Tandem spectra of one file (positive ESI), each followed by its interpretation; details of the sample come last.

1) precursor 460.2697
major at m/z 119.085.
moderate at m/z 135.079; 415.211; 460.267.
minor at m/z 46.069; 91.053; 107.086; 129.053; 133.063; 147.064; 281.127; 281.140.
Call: Mass differences fit C2H7N to 415.211. Low-mass fragments fit 107.086 C8H11+. Retention time: 359 s.

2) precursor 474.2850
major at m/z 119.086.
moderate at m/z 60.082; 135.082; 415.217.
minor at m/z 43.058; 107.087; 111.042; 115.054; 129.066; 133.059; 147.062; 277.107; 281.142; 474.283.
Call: Low-mass fragments fit 107.087 C8H11+, 60.082 C3H10N+. Retention time: 359 s.

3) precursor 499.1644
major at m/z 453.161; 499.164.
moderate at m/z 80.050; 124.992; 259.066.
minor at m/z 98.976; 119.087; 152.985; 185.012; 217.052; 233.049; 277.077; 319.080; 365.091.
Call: Candidate ion formulas, none certain: C26H28ClN2O6+ (score 0.11, explains 95%). Mass differences fit CH2O2 to 453.161. Low-mass fragments fit 119.087 C9H11+, 80.050 C5H6N+. Retention time: 359 s.

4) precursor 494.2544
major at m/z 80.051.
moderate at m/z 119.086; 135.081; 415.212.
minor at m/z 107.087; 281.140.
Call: Candidate ion formulas, none certain: C29H36NO6+ (score 0.41, explains 100%). Low-mass fragments fit 119.086 C9H11+, 80.051 C5H6N+. Retention time: 360 s.

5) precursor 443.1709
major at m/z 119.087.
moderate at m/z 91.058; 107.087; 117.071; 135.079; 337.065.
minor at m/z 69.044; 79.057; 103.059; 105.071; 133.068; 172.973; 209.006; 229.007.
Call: Tentative composition C24H27O8+. Retention time: 362 s.
Annotated peaks: m/z 105.071 C8H9+; m/z 107.087 C8H11+; m/z 117.071 C9H9+; m/z 119.087 C9H11+; m/z 135.079 C9H11O+

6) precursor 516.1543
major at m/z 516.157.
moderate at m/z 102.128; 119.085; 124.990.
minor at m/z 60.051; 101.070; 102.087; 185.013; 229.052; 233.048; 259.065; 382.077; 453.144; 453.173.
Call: Candidate ion formulas, none certain: C21H27N5NaO7S+ (score 0.16, explains 89%). Low-mass fragments fit 102.128 C6H16N+, 101.070 C4H9N2O+. Retention time: 363 s.

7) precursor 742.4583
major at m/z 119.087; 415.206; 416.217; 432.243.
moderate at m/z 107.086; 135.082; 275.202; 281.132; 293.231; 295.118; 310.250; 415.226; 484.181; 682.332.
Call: Low-mass fragments fit 119.087 C9H11+, 107.086 C8H11+. Retention time: 363 s.

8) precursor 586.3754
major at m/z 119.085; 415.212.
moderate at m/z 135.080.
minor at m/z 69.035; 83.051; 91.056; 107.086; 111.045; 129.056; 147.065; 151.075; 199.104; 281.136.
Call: Candidate ion formulas, none certain: C34H52NO7+ (score 0.56, explains 83%). If right, neutral C34H51NO7, [M+H]+. If C34H52NO7+: peaks explained: 415.212 C24H31O6+, 281.136 C22H17+, 147.065 C6H11O4+, 135.080 C9H11O+, 129.056 C6H9O3+, 119.085 C9H11+. Retention time: 364 s.

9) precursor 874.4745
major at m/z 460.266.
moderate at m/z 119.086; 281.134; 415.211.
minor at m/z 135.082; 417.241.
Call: Tentative composition C50H68NO12+. This ion alone may not settle the call. Retention time: 364 s.
Annotated peaks: m/z 119.086 C9H11+; m/z 135.082 C9H11O+; m/z 281.134 C22H17+; m/z 415.211 C24H31O6+

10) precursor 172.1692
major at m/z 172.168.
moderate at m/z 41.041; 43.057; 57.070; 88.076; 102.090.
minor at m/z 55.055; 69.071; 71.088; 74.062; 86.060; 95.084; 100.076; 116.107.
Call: Mass differences fit C4H8 to 116.107. Low-mass fragments fit 88.076 C4H10NO+, 86.060 C4H8NO+, 69.071 C5H9+, 57.070 C4H9+, 55.055 C4H7+. Retention time: 364 s.

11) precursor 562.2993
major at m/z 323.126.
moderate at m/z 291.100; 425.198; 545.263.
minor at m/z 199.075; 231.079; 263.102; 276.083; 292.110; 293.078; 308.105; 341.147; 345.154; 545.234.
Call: Tentative composition C30H44NO9+. Much of the strong signal is not assigned to this ion. Retention time: 365 s.

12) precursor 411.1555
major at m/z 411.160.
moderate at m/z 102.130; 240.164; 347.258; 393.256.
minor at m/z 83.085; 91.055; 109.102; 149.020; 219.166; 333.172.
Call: Tentative composition C22H28KO5+. This ion alone may not settle the call. Retention time: 365 s.

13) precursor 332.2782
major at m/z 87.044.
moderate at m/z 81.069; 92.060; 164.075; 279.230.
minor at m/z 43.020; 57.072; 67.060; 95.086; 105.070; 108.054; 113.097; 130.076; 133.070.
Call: Likely formula C18H34O4 ([M+NH4]+, ion C18H38NO4+). This scan alone may not settle the call. Retention time: 366 s.
Annotated peaks: m/z 57.072 C4H9+; m/z 81.069 C6H9+; m/z 87.044 C4H7O2+; m/z 95.086 C7H11+; m/z 105.070 C8H9+; m/z 113.097 C7H13O+; m/z 279.230 C18H31O2+

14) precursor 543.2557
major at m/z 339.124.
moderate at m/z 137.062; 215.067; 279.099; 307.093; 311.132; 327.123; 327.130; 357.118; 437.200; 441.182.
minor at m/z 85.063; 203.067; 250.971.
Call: Tentative composition C30H39O9+. This scan alone may not settle the call. Retention time: 367 s.
Annotated peaks: m/z 311.132 C12H23O9+; m/z 327.123 C19H19O5+; m/z 339.124 C20H19O5+; m/z 357.118 C16H21O9+; m/z 437.200 C26H29O6+

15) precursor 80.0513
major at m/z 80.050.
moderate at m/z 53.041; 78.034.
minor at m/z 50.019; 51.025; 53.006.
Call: The ion is C5H6N+. Retention time: 369 s.

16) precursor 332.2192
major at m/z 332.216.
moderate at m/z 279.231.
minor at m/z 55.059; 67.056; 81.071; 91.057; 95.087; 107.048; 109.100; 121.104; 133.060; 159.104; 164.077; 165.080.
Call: Low-mass fragments fit 95.087 C7H11+, 81.071 C6H9+. Retention time: 369 s.

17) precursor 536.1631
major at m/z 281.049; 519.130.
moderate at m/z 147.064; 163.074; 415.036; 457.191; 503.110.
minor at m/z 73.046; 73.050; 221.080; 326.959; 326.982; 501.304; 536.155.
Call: Likely siloxane background ion. Retention time: 369 s.

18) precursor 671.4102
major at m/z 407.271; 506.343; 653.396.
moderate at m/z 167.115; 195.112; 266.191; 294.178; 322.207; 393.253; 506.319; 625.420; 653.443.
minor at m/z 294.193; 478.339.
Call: Likely formula C35H54N6O7 ([M+H]+, ion C35H55N6O7+). Retention time: 369 s.
Annotated peaks: m/z 167.115 C4H15N4O3+; m/z 266.191 C19H24N+; m/z 294.178 C10H24N5O5+; m/z 322.207 C12H28N5O5+; m/z 407.271 C26H35N2O2+; m/z 478.339 C25H44N5O4+

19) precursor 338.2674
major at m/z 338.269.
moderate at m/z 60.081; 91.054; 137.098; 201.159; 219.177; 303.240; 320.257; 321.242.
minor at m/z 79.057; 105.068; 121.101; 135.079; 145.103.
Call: The ion is C20H36NO3+. This scan alone may not settle the call. Retention time: 370 s.
Annotated peaks: m/z 60.081 C3H10N+; m/z 91.054 C7H7+; m/z 121.101 C9H13+; m/z 137.098 C9H13O+; m/z 219.177 C15H23O+; m/z 320.257 C20H34NO2+; m/z 321.242 C20H33O3+; m/z 338.269 C20H36NO3+ precursor

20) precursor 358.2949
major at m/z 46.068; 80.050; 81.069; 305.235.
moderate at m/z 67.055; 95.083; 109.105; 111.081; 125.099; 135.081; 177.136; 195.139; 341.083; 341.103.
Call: Tentative composition C20H40NO4+. This ion alone may not settle the call. Retention time: 370 s.

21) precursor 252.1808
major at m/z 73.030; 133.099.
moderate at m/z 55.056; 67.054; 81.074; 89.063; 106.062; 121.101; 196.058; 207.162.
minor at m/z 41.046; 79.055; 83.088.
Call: Low-mass fragments fit 55.056 C4H7+. Retention time: 371 s.

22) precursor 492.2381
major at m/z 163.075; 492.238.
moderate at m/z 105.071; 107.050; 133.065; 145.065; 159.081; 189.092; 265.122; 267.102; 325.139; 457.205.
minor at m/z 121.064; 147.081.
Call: Likely formula C29H30O6 ([M+NH4]+, ion C29H34NO6+). Retention time: 371 s.
Annotated peaks: m/z 105.071 C8H9+; m/z 107.050 C7H7O+; m/z 133.065 C9H9O+; m/z 145.065 C10H9O+; m/z 147.081 C10H11O+; m/z 159.081 C11H11O+; m/z 163.075 C10H11O2+; m/z 189.092 C12H13O2+; m/z 265.122 C18H17O2+; m/z 267.102 C17H15O3+; m/z 457.205 C29H29O5+; m/z 492.238 C29H34NO6+ precursor
Structure candidates for C29H30O6 [M+NH4]+, most likely first: c1ccc(OCC2CO2)c(Cc2cccc(Cc3ccccc3OCC3CO3)c2OCC2CO2)c1 (9%); CC(c1ccc(OCC2CO2)cc1)(c1ccc(OCC2CO2)cc1)c1ccc(OCC2CO2)cc1 (6%); c1cc(OCC2CO2)ccc1Cc1ccc(Cc2ccc(OCC3CO3)cc2)c(OCC2CO2)c1 (4%); other (81%)

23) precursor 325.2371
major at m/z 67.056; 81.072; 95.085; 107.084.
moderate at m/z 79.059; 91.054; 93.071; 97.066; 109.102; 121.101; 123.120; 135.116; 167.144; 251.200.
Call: Tentative composition C19H33O4+. Retention time: 372 s.
Annotated peaks: m/z 67.056 C5H7+; m/z 81.072 C6H9+; m/z 91.054 C7H7+; m/z 93.071 C7H9+; m/z 95.085 C7H11+; m/z 97.066 C6H9O+; m/z 109.102 C8H13+; m/z 121.101 C9H13+; m/z 135.116 C10H15+; m/z 167.144 C11H19O+; m/z 251.200 C16H27O2+
Structure candidates for C19H32O4 [M+H]+, most likely first: 1-Acetoxy-2-hydroxy-16-heptadecyn-4-one, C#CCCCCCCCCCCCC(=O)CC(O)COC(C)=O (7%); other (93%)

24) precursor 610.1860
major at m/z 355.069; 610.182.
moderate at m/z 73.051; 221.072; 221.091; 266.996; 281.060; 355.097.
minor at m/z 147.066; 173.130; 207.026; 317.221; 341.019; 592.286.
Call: Likely siloxane background ion. This scan alone may not settle the call. Retention time: 372 s.

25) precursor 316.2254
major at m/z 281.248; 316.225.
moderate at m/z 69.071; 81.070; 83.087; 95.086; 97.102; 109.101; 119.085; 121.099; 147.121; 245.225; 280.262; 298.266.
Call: The ion is C18H31NNaO2+. This ion alone may not settle the call. Retention time: 373 s.
Annotated peaks: m/z 69.071 C5H9+; m/z 81.070 C6H9+; m/z 83.087 C6H11+; m/z 95.086 C7H11+; m/z 97.102 C7H13+; m/z 109.101 C8H13+; m/z 119.085 C9H11+; m/z 316.225 C18H31NNaO2+ precursor

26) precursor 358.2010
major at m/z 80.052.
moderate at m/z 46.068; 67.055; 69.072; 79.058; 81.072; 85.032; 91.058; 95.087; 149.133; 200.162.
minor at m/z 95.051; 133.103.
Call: Tentative composition C21H28NO4+. This scan alone may not settle the call. Much of the strong signal is not assigned to this ion. Retention time: 373 s.

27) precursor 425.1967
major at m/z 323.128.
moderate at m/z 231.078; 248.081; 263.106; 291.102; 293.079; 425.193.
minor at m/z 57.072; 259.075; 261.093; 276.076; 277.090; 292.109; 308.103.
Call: Likely formula C25H28O6 ([M+H]+, ion C25H29O6+). Retention time: 374 s.
Annotated peaks: m/z 261.093 C18H13O2+; m/z 263.106 C18H15O2+; m/z 291.102 C19H15O3+; m/z 293.079 C18H13O4+; m/z 323.128 C20H19O4+; m/z 425.193 C25H29O6+ precursor

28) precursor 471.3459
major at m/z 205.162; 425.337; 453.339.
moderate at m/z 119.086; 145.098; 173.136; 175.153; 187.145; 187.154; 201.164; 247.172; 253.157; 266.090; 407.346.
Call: The ion is C30H47O4+. Retention time: 376 s.

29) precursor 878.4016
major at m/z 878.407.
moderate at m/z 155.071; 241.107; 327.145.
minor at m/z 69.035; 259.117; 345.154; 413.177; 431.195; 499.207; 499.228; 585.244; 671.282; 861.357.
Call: Likely formula C40H60O20 ([M+NH4]+, ion C40H64NO20+). Retention time: 376 s.
Annotated peaks: m/z 69.035 C4H5O+; m/z 155.071 C8H11O3+; m/z 241.107 C12H17O5+; m/z 259.117 C12H19O6+; m/z 327.145 C16H23O7+; m/z 345.154 C16H25O8+; m/z 413.177 C27H25O4+; m/z 585.244 C24H41O16+; m/z 671.282 C28H47O18+; m/z 878.407 C40H64NO20+ precursor
Structure candidates for C40H60O20 [M+NH4]+, most likely first: CC1CC(=O)OC(C)CC(=O)OC(C)CC(=O)OC(C)CC(=O)OC(C)CC(=O)OC(C)CC(=O)OC(C)CC(=O)OC(C)CC(=O)OC(C)CC(=O)OC(C)CC(=O)O1 (in silico) (19%); other (81%)

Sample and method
Source given for the study: unidentified soil organisms
Mass spectrometer: TripleTOF 5600
Sample: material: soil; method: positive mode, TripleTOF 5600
Project: Nitrogen deposition soil samples
Accession: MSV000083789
